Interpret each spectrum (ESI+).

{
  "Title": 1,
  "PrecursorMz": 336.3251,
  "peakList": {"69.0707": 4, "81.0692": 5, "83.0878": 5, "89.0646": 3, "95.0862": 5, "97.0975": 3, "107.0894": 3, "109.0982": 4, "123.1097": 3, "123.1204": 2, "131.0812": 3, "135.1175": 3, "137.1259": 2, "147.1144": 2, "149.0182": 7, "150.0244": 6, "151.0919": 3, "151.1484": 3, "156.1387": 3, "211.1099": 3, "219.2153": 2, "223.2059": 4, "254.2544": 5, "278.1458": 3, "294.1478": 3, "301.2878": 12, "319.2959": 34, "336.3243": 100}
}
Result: Ion formula probably C22H42NO+. Eluted at 3.9 min.

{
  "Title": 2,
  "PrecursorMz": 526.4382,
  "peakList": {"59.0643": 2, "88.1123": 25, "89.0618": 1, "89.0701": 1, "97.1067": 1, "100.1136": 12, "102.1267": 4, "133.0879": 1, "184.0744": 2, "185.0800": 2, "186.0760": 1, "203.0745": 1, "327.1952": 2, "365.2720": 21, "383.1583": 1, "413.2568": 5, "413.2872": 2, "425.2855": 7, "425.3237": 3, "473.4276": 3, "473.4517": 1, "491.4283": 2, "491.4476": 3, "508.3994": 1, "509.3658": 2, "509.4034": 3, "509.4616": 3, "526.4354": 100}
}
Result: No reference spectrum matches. Formula: undetermined. By mass alone: 102.1267 C6H16N+, 88.1123 C5H14N+. Eluted at 3.9 min.

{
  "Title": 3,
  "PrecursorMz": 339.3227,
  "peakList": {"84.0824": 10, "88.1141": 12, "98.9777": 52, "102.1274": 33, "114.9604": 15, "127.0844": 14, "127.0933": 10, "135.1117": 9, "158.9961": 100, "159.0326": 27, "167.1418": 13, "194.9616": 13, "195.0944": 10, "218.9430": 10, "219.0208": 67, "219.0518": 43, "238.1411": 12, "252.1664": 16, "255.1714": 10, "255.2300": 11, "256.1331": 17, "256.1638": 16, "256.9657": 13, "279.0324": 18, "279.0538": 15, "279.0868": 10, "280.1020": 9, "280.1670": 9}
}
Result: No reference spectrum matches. Formula: undetermined. By mass alone: 102.1274 C6H16N+. Eluted at 4.0 min.

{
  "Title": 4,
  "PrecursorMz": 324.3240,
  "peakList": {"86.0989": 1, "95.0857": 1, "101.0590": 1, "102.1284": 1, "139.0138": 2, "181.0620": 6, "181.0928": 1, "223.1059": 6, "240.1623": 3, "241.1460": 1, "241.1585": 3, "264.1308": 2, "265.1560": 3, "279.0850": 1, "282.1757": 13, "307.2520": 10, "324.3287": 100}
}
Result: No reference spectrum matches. Formula: undetermined. By mass alone: 102.1284 C6H16N+, 95.0857 C7H11+. Eluted at 4.0 min.

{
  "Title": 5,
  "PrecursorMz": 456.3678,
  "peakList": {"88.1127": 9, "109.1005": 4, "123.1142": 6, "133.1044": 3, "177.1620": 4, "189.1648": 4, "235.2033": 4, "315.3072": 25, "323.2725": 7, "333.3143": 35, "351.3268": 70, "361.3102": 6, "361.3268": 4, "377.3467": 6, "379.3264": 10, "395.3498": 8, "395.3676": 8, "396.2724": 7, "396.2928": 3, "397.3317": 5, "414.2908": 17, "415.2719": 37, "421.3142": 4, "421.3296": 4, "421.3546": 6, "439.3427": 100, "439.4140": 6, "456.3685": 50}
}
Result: Ion C26H50NO5+, likely [M+NH4]+ of C26H46O5; structure open. (p = 0.86). Eluted at 4.0 min.
Ranked candidates for C26H46O5 [M+NH4]+: CCCCCCCCCCCCCCCCCC=C1CC(CO)(COC(C)=O)OC1=O 0.23 | something else 0.77
Peak formulas, by exact mass: 456.3685: C26H50NO5+ precursor | 439.3427: C26H47O5+ (loss of NH3) | 397.3317: C24H45O4+ (loss of C2H5NO) | 395.3498: C25H47O3+ (loss of CH3NO2) | 361.3102: C24H41O2+ (loss of C2H9NO3) | 351.3268: C23H43O2+ (loss of C3H7NO3) | 333.3143: C23H41O+ (loss of C3H9NO4) | 323.2725: C24H35+ (loss of C2H15NO5) | 189.1648: C14H21+

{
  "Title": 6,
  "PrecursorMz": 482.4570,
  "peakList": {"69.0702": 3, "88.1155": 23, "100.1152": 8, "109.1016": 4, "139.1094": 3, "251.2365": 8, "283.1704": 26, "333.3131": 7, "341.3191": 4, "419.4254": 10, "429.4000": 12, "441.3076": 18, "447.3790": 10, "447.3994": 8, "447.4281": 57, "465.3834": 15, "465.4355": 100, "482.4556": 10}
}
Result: Ion formula probably C30H60NO3+. A better scan would help confirm this. Eluted at 4.0 min.

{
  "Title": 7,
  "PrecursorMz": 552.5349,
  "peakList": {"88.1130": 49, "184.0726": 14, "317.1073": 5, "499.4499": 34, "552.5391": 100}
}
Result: Ion formula probably C35H70NO3+. Eluted at 4.0 min.

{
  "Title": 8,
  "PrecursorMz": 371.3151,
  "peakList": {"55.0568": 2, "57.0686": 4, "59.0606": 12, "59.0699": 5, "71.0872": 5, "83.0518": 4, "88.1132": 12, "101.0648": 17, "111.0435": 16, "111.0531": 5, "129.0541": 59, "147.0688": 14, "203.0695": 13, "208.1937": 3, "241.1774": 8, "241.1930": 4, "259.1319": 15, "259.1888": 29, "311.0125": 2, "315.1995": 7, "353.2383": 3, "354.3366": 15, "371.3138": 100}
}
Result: The ion is C22H43O4+. A better scan would help confirm this. Eluted at 4.2 min.

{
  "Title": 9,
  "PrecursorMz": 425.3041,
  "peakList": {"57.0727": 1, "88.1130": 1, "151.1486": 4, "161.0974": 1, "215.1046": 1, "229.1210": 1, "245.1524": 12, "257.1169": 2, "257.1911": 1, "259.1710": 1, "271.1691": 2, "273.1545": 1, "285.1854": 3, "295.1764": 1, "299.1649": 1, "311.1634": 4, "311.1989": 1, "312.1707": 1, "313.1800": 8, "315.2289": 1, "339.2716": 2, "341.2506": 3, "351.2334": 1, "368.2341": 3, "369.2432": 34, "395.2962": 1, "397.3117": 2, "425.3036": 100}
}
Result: Ion formula probably C28H41O3+. (p = 0.87). Eluted at 4.2 min.
Peak formulas, by exact mass: 425.3036: C28H41O3+ precursor | 397.3117: C27H41O2+ (loss of CO) | 369.2432: C24H33O3+ (loss of C4H8) | 313.1800: C20H25O3+ (loss of C8H16) | 311.1634: C20H23O3+ (loss of C8H18) | 285.1854: C19H25O2+ (loss of C9H16O) | 271.1691: C18H23O2+ (loss of C10H18O) | 257.1169: C16H17O3+ (loss of C12H24) | 245.1524: C16H21O2+ (loss of C12H20O) | 151.1486: C11H19+

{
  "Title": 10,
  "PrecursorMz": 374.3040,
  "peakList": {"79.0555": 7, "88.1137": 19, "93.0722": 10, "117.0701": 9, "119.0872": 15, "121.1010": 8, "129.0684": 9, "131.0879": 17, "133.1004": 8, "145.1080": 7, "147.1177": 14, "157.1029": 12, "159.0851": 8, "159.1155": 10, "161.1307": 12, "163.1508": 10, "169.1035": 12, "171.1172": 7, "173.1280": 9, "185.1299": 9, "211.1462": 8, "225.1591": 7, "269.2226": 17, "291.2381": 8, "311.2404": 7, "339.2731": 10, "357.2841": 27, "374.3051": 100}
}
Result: Ion formula probably C24H40NO2+. A better scan would help confirm this. Eluted at 4.3 min.

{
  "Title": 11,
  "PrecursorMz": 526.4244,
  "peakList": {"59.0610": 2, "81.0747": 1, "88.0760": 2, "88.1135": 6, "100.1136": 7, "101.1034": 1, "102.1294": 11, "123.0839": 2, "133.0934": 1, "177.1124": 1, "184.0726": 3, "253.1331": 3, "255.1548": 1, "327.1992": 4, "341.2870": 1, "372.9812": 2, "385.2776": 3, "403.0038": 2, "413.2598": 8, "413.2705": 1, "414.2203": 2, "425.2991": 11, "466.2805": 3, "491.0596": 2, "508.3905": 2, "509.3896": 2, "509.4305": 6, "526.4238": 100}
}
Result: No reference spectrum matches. Formula: undetermined. By mass alone: 88.0760 C4H10NO+, 59.0610 C2H7N2+. Eluted at 4.3 min.

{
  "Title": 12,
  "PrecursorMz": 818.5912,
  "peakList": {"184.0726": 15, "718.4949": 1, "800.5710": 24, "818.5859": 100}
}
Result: Ion formula probably C44H85NO10P+. A better scan would help confirm this. Eluted at 4.4 min.

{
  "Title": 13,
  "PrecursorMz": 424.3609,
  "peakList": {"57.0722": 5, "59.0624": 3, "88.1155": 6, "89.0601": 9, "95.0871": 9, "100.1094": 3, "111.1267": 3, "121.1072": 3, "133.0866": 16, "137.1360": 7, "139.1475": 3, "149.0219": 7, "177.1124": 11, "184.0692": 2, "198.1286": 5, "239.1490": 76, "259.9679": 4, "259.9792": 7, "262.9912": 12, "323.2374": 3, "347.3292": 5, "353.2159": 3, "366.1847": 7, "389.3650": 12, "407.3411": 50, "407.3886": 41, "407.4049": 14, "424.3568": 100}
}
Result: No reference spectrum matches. Formula: undetermined. By mass alone: 133.0866 C6H13O3+, 89.0601 C4H9O2+. Often a marker: 133.0866 (polyethylene glycol unit); isomers are possible. Eluted at 4.4 min.

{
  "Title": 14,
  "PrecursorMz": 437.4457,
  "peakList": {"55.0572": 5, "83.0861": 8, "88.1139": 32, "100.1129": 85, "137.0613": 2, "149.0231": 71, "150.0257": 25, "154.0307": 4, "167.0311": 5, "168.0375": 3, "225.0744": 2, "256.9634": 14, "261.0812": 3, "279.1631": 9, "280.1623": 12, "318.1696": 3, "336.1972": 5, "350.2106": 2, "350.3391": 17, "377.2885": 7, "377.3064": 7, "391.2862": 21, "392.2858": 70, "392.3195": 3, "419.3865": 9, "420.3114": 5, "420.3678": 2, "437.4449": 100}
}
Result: Ion formula probably C28H57N2O+. A better scan would help confirm this. Eluted at 4.4 min.

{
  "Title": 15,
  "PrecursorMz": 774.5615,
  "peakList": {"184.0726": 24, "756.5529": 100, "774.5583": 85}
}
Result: A weak lead: PC 34:2;O, C42H80NO9P, [M+H]+. A better scan would help confirm this. (p = 0.70). Eluted at 4.4 min.
Peak formulas, by exact mass: 774.5583: C42H81NO9P+ precursor | 756.5529: C42H79NO8P+ (loss of H2O) | 184.0726: C5H15NO4P+

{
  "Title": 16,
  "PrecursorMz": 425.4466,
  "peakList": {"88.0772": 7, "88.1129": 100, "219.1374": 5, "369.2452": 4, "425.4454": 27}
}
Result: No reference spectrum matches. Tentative formulas, best first: C27H57N2O+, score 0.25. By mass alone: 88.1129 C5H14N+. Eluted at 4.5 min.

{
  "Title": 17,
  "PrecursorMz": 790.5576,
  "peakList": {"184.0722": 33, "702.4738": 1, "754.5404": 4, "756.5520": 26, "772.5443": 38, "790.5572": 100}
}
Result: Ion formula probably C42H81NO10P+. (p = 0.69). Eluted at 4.5 min.
Peak formulas, by exact mass: 790.5572: C42H81NO10P+ precursor | 772.5443: C42H79NO9P+ (loss of H2O) | 754.5404: C42H77NO8P+ (loss of 2 H2O) | 184.0722: C5H15NO4P+

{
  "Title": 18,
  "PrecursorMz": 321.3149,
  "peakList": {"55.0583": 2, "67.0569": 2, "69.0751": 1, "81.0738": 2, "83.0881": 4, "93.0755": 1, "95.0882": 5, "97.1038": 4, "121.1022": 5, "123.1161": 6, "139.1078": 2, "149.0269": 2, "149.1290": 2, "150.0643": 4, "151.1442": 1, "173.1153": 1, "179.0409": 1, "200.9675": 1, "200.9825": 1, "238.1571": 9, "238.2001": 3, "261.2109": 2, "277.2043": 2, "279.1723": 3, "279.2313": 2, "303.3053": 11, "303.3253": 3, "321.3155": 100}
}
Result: Ion formula probably C22H41O+. Eluted at 4.5 min.

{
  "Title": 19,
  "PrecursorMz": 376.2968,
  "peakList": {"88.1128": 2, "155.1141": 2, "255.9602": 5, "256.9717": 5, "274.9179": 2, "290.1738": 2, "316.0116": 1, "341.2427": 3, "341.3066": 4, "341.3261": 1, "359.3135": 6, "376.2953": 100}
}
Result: The ion is C22H43KNO+. Another ion of the same compound would help confirm this. Eluted at 4.5 min.

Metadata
Sample origin: Mus musculus
Study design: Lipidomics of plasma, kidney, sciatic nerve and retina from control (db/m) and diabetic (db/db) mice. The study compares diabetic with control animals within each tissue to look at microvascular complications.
Run details: material: plasma; health: diabetic; enos background: +/+; genotype: db/db
Study: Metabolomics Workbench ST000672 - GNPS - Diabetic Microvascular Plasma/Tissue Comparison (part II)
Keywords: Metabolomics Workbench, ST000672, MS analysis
